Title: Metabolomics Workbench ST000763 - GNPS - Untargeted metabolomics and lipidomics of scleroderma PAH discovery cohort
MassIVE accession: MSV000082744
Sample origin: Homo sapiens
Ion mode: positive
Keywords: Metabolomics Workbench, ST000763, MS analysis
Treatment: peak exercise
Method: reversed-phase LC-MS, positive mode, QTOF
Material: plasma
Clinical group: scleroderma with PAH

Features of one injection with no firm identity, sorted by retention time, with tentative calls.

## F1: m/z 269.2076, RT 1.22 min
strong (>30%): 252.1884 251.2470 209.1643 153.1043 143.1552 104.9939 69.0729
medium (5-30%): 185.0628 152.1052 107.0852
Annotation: Formula: undetermined. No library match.

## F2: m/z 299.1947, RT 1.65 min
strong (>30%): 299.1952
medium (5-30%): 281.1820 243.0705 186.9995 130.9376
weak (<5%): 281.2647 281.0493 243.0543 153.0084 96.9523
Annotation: Formula: undetermined. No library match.

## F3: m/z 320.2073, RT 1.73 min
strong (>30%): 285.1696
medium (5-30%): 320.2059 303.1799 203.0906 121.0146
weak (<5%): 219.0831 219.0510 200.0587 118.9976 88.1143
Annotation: Neutral losses: NH3 to 303.1799, H2O + NH3 to 285.1696. Tentative formulas, best first: C15H30NO6+ 0.81. If C15H30NO6+: assigned ions: 303.1799 C15H27O6+, 285.1696 C15H25O5+, 203.0906 C9H15O5+, 118.9976 C3H3O5+. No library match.

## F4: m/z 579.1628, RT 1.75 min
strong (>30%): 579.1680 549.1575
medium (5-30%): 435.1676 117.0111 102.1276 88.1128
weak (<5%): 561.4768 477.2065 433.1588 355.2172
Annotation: By mass alone: 102.1276 C6H16N+, 88.1128 C5H14N+. Formula: undetermined. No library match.

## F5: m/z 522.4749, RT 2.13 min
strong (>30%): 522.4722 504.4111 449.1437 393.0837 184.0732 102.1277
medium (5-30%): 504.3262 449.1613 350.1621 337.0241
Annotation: By mass alone: 102.1277 C6H16N+. Formula: undetermined. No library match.

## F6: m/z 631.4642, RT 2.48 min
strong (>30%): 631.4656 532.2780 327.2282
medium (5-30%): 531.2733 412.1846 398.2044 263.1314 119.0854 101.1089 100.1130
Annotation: By mass alone: 119.0854 C9H11+, 100.1130 C6H14N+. Formula: undetermined. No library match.

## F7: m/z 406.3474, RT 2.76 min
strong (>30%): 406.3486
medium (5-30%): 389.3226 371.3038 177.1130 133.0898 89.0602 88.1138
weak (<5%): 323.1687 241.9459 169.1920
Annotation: Neutral losses: NH3 to 389.3226. By mass alone: 89.0602 C4H9O2+. Commonly read as 89.0602 (polyethylene glycol unit), though other structures fit. Formula: undetermined. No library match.

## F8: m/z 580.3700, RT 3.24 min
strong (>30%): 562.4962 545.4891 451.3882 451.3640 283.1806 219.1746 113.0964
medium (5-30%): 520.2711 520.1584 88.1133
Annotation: By mass alone: 113.0964 C7H13O+. Formula: undetermined. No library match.

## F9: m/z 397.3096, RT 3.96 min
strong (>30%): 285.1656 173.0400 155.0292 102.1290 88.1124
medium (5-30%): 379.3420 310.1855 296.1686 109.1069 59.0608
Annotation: By mass alone: 88.1124 C5H14N+, 59.0608 C2H7N2+. Formula: undetermined. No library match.

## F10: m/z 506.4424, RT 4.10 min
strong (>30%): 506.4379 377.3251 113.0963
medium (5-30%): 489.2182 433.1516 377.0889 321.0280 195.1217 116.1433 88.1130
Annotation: Tentative formulas, best first: C28H60NO6+ 0.57. If C28H60NO6+: assigned ions: 377.3251 C21H45O5+, 195.1217 C8H19O5+, 113.0963 C7H13O+. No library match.

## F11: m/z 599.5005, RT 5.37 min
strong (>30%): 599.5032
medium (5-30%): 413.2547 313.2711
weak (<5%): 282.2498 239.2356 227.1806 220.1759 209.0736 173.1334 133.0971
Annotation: By mass alone: 173.1334 C13H17+, 133.0971 C5H13N2O2+. Formula: undetermined. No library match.

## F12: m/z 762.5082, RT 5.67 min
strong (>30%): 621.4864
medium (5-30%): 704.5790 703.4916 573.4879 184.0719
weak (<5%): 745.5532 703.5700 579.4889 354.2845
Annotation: Ion formula C43H73NO8P+; adduct and structure open.

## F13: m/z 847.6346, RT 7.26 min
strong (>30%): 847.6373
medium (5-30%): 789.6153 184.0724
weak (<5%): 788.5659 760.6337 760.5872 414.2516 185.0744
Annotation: Tentatively the lipid PC O-42:7 (C50H88NO7P, [M+H]+). What was isolated is the M+1 isotope of that ion.

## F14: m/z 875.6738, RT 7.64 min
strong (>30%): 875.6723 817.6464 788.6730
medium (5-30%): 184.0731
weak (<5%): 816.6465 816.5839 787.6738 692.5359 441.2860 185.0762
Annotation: Tentative composition C52H93NO7P+. What was isolated is the M+1 isotope of that ion.

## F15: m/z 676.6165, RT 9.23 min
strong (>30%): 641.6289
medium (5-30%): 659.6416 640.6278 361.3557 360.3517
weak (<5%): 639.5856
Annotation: Reads as inorganic or metal-containing ion.
